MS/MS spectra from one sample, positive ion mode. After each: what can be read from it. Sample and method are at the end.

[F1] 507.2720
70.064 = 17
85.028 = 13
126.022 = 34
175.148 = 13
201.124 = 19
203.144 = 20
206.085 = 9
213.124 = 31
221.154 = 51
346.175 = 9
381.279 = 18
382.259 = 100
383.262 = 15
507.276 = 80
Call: By mass alone: 85.028 C4H5O2+. Retention time: 3.9 min.

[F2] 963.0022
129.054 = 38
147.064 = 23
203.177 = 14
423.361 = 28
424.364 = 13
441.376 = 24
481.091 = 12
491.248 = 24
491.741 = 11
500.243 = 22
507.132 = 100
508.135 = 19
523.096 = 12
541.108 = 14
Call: By mass alone: 129.054 C6H9O3+. Retention time: 5.3 min.

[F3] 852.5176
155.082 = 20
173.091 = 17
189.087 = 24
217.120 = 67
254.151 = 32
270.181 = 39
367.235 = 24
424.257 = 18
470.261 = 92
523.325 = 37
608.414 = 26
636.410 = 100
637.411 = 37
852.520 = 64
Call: [M+H]+ of C40H69N9O11; a weak lead is CC(C)CC(NC(=O)C(NC(=O)C1CCCN1C(=O)C(C)NC(=O)C(NC(=O)CNC(=O)C1CCCN1C(=O)C(N)C(C)C)C(C)C)C(C)O)C(=O)NC(C(=O)O)C(C)C or something close to it. Retention time: 3.7 min.
Peaks: 155.082 C7H11N2O2+; 173.091 C7H13N2O3+; 217.120 C10H13N6+; 270.181 C13H24N3O3+; 367.235 C19H27N8+; 424.257 C25H34N3O3+; 470.261 C22H32N9O3+; 852.520 C40H70N9O11+ precursor

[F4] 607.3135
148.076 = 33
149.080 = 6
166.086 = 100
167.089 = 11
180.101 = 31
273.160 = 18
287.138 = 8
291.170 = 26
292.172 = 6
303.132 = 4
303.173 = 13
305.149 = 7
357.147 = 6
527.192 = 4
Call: Likely formula C33H42N4O7 ([M+H]+, ion C33H43N4O7+). Class: Tetrapyrroles and derivatives. Retention time: 4.7 min.
Peaks: 148.076 C9H10NO+; 166.086 C9H12NO2+; 180.101 C10H14NO2+; 287.138 C16H19N2O3+; 291.170 C16H23N2O3+; 303.173 C22H23O+; 305.149 C16H21N2O4+; 357.147 C24H21O3+

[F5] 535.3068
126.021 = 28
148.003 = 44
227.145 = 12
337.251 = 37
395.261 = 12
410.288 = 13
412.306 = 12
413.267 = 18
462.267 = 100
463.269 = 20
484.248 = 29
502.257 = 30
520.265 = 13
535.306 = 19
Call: Ion formula probably C25H47N2O8S+. This scan alone may not settle the call. Retention time: 4.4 min.
Chance of each structure for C25H46N2O8S [M+H]+: C[N+](C)(C)CC(CC(=O)[O-])OC(=O)CCCCCCCC=CCCCCCC(=O)NCCS(=O)(=O)O (in silico) (14%); none of these (86%)
Peaks: 126.021 C2H8NO3S+; 227.145 C13H23OS+; 395.261 C23H39O3S+ (C2H8N2O5 lost); 410.288 C23H40NO5+ (C2H7NO3S lost); 413.267 C18H41N2O6S+ (C7H6O2 lost); 484.248 C25H40O7S+•; 502.257 C25H42O8S+•; 535.306 C25H47N2O8S+ precursor

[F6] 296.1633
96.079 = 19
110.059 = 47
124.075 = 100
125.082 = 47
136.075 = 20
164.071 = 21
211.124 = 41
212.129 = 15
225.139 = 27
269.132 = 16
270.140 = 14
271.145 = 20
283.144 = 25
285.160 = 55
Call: By mass alone: 136.075 C8H10NO+, 125.082 C5H9N4+, 110.059 C6H8NO+. Retention time: 4.1 min.

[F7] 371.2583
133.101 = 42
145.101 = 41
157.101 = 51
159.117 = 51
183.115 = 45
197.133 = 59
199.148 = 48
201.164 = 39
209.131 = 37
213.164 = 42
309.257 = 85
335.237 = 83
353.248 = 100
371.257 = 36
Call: The ion is C24H35O3+. Class: Steroids and steroid derivatives. May be an in-source fragment. Retention time: 4.9 min.
Peaks: 133.101 C10H13+; 145.101 C11H13+; 157.101 C12H13+; 159.117 C12H15+; 183.115 C14H15+ (C10H20O3 lost); 197.133 C15H17+ (C9H18O3 lost); 199.148 C15H19+ (C9H16O3 lost); 213.164 C16H21+ (C8H14O3 lost); 309.257 C23H33+ (CH2O3 lost); 335.237 C24H31O+ (2 H2O lost); 371.257 C24H35O3+ precursor

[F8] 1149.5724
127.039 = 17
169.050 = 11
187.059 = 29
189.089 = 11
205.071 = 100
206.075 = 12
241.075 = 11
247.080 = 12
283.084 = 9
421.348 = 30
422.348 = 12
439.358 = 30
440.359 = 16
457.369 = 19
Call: Ion formula probably C55H89O25+. This scan alone may not settle the call. Retention time: 4.2 min.

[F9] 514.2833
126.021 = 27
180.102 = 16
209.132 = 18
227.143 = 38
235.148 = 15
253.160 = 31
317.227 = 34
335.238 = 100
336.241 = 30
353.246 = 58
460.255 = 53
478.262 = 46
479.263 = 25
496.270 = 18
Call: The ion is C26H44NO7S+. Retention time: 4.1 min.

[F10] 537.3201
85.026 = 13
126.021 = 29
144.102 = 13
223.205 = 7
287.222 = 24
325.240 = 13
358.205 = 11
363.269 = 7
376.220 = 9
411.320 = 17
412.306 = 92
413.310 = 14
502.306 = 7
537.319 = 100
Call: Likely formula C25H48N2O8S ([M+H]+, ion C25H49N2O8S+). Retention time: 4.6 min.

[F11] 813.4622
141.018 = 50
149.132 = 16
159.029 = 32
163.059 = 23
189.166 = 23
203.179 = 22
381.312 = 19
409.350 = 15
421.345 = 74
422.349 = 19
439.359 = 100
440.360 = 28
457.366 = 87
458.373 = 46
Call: The ion is C42H69O15+. Retention time: 5.0 min.
Peaks: 141.018 C6H5O4+; 149.132 C11H17+; 159.029 C6H7O5+; 203.179 C15H23+; 421.345 C30H45O+; 457.366 C30H49O3+; 458.373 C30H50O3+•

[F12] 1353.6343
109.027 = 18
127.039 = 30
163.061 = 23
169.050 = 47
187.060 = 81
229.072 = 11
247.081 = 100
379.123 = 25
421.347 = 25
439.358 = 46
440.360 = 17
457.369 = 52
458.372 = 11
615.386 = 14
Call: Ion formula probably C63H101O31+. Class: Organooxygen compounds. Retention time: 4.3 min.
Peaks: 109.027 C6H5O2+; 127.039 C6H7O3+; 169.050 C8H9O4+; 187.060 C8H11O5+; 247.081 C10H15O7+; 379.123 C15H23O11+

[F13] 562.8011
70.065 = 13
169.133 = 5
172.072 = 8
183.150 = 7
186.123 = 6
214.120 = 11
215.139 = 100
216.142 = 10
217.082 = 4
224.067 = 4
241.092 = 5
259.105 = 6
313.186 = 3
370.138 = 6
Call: By mass alone: 169.133 C9H17N2O+, 70.065 C4H8N+. Retention time: 3.6 min.

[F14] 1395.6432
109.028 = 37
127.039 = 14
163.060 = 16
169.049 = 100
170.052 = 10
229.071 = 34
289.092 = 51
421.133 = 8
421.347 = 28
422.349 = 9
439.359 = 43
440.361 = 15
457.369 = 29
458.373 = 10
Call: By mass alone: 169.049 C8H9O4+, 163.060 C6H11O5+, 127.039 C6H7O3+, 109.028 C6H5O2+. Retention time: 4.6 min.

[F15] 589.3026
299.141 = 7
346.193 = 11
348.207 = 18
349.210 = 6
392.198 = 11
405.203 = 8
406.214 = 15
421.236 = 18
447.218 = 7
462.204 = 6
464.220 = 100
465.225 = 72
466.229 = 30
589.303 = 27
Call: Likely formula C33H40N4O6 ([M+H]+, ion C33H41N4O6+). Class: Tetrapyrroles and derivatives. Retention time: 4.6 min.
Chance of each structure for C33H40N4O6 [M+H]+: CC=C1C(=CC2=NC(=Cc3[nH]c(CC4NC(=O)C(CC)=C4C)c(C)c3CCC(=O)O)C(CCC(=O)O)=C2C)NC(=O)C1C (in silico) (13%); none of these (87%)
Peaks: 346.193 C24H26O2+•; 421.236 C27H33O4+ (C6H8N4O2 lost); 462.204 C31H28NO3+ (C2H13N3O3 lost); 464.220 C31H30NO3+ (C2H11N3O3 lost); 465.225 C28H33O6+ (C5H8N4 lost); 589.303 C33H41N4O6+ precursor

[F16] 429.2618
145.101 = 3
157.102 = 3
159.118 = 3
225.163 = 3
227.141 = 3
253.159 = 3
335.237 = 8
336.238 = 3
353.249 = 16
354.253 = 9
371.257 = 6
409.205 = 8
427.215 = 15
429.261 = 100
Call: Ion formula probably C24H38NaO5+. This scan alone may not settle the call. Retention time: 4.9 min.

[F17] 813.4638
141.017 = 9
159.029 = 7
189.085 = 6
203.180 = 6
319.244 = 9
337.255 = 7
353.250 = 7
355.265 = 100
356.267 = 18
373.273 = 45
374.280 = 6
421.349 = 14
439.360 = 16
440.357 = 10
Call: The ion is C42H69O15+. This scan alone may not settle the call. Retention time: 4.6 min.

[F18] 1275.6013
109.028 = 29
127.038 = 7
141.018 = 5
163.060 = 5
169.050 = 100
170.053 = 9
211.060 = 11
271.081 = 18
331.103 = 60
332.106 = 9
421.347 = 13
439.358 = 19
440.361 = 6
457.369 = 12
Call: Likely Soyasaponin Af, CC(=O)OCC1OC(OC2C(O)COC(OC3C(O)C(C)(C)CC4C5=CCC6C7(C)CCC(OC8OC(C(=O)O)C(O)C(O)C8OC8OC(CO)C(O)C(O)C8O)C(C)(CO)C7CCC6(C)C5(C)CCC43C)C2O)C(OC(C)=O)C(OC(C)=O)C1OC(C)=O or a close isomer (C61H94O28, [M+H]+). Class: Organooxygen compounds. Retention time: 5.0 min.
Chance of each structure for C61H94O28 [M+H]+: Soyasaponin Af, CC(=O)OCC1OC(OC2C(O)COC(OC3C(O)C(C)(C)CC4C5=CCC6C7(C)CCC(OC8OC(C(=O)O)C(O)C(O)C8OC8OC(CO)C(O)C(O)C8O)C(C)(CO)C7CCC6(C)C5(C)CCC43C)C2O)C(OC(C)=O)C(OC(C)=O)C1OC(C)=O (78%); none of these (22%)
Peaks: 109.028 C6H5O2+; 127.038 C6H7O3+; 141.018 C6H5O4+; 163.060 C6H11O5+; 169.050 C8H9O4+; 211.060 C10H11O5+; 271.081 C12H15O7+; 331.103 C14H19O9+; 421.347 C30H45O+

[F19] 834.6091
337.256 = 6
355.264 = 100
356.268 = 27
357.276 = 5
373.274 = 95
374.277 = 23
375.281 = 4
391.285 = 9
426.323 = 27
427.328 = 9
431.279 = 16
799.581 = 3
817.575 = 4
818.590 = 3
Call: The ion is C48H84NO10+. Retention time: 5.2 min.

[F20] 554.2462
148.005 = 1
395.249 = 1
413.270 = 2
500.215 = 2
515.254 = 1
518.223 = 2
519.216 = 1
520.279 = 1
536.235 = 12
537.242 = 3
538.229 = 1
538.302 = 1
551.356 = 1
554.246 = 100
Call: Losses from the precursor: H2O to 536.235, 2 H2O to 518.223. Retention time: 4.5 min.

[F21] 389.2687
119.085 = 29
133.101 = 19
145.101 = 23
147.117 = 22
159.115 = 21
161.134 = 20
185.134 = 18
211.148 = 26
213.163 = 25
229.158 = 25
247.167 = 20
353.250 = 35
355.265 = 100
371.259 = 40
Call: The ion is C24H37O4+. Retention time: 4.5 min.

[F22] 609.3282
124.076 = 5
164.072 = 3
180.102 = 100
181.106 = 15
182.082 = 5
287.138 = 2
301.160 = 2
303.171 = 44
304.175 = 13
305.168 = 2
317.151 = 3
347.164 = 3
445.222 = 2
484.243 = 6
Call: Likely formula C33H44N4O7 ([M+H]+, ion C33H45N4O7+). Class: Tetrapyrroles and derivatives. Retention time: 4.4 min.
Chance of each structure for C33H44N4O7 [M+H]+: CCC1=C(C)C(Cc2[nH]c(Cc3[nH]c(CC4NC(=O)C(C)=C4CCO)c(C)c3CCC(=O)O)c(CCC(=O)O)c2C)NC1=O (30%); CC=C1C(=O)NC(Cc2[nH]c(Cc3[nH]c(=CC4NC(=O)C(C)C4CC)c(=CO)c3CCC(=O)O)c(CCC(=O)O)c2C)C1C (4%); CCC1C(=O)NC(Cc2[nH]c(Cc3[nH]c(C=C4NC(=O)C(C)C4CC)c(C)c3CCC(=O)O)c(CCC(=O)O)c2C)C1=CO (4%); none of these (62%)
Peaks: 124.076 C7H10NO+; 180.102 C10H14NO2+; 484.243 C26H34N3O6+ (C7H11NO lost)

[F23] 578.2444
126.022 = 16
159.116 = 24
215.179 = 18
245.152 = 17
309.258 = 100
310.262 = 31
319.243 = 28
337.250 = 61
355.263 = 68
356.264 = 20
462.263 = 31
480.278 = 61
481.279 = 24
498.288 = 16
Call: Likely formula C26H43NO9S2 ([M+H]+, ion C26H44NO9S2+). Retention time: 4.0 min.

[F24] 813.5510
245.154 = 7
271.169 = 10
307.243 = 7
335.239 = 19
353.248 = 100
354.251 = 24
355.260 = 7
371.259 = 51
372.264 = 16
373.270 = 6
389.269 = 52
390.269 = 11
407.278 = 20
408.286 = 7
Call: The ion is C48H77O10+. Retention time: 4.9 min.

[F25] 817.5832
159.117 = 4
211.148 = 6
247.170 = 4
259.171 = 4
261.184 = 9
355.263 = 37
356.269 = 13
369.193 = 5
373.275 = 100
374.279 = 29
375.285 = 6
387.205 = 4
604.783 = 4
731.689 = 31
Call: The ion is C48H81O10+. This scan alone may not settle the call. Retention time: 4.7 min.

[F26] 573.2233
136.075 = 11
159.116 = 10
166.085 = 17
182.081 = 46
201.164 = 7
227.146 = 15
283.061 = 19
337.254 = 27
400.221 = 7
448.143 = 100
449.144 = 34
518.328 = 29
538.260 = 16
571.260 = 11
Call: By mass alone: 159.116 C12H15+, 136.075 C8H10NO+. Retention time: 5.0 min.

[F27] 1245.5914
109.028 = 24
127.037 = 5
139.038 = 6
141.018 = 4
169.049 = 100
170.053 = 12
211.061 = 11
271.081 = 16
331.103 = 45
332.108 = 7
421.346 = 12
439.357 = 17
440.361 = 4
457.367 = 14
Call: [M+H]+ of C60H92O27; a weak lead is Soyasaponin Ah, CC(=O)OCC1OC(OC2C(O)COC(OC3C(O)C(C)(C)CC4C5=CCC6C7(C)CCC(OC8OC(C(=O)O)C(O)C(O)C8OC8OCC(O)C(O)C8O)C(C)(CO)C7CCC6(C)C5(C)CCC43C)C2O)C(OC(C)=O)C(OC(C)=O)C1OC(C)=O or something close to it. Class: Prenol lipids. Retention time: 5.1 min.
Chance of each structure for C60H92O27 [M+H]+: Soyasaponin Ah, CC(=O)OCC1OC(OC2C(O)COC(OC3C(O)C(C)(C)CC4C5=CCC6C7(C)CCC(OC8OC(C(=O)O)C(O)C(O)C8OC8OCC(O)C(O)C8O)C(C)(CO)C7CCC6(C)C5(C)CCC43C)C2O)C(OC(C)=O)C(OC(C)=O)C1OC(C)=O (69%); none of these (31%)
Peaks: 109.028 C6H5O2+; 139.038 C7H7O3+; 141.018 C6H5O4+; 169.049 C8H9O4+; 271.081 C12H15O7+; 331.103 C14H19O9+; 421.346 C30H45O+; 439.357 C30H47O2+; 457.367 C30H49O3+

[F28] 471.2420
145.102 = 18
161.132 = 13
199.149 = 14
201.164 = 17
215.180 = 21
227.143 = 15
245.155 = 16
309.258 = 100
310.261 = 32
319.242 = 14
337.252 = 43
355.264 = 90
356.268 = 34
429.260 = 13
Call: Likely formula C24H38O7S ([M+H]+, ion C24H39O7S+). Retention time: 4.9 min.

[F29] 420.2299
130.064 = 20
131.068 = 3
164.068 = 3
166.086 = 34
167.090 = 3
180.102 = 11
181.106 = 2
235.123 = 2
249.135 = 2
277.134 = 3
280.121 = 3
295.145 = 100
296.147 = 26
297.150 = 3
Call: Ion formula probably C25H30N3O3+. Retention time: 5.0 min.

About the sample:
Source: Acinonyx jubatus
Instrument: maXis
Preparation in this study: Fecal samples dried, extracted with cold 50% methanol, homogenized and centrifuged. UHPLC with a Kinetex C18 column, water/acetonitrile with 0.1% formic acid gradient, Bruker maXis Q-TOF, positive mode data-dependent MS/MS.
Material: feces
Method: C18 UHPLC, maXis Q-TOF, positive mode
Treatment: diet transition phase 3
Extract: 50% methanol
Data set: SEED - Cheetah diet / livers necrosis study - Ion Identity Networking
